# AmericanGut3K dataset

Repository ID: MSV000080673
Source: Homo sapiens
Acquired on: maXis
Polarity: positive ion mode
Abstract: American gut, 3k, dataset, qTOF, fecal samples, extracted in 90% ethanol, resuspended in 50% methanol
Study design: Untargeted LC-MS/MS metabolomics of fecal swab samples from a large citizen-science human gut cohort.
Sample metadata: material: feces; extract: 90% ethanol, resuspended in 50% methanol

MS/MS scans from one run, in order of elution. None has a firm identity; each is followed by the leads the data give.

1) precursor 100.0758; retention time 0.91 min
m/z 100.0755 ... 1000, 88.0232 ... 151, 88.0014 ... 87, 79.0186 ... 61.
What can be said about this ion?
Composition C5H10NO+; not identified further.

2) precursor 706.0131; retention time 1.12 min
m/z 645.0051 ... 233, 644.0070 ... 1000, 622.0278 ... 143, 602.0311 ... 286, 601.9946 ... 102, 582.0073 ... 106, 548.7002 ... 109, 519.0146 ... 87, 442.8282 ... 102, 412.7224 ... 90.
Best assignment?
No annotation.

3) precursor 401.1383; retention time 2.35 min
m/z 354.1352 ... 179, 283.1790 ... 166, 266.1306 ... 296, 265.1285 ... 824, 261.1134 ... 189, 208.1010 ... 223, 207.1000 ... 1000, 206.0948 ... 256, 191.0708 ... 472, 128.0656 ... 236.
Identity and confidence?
Unknown.
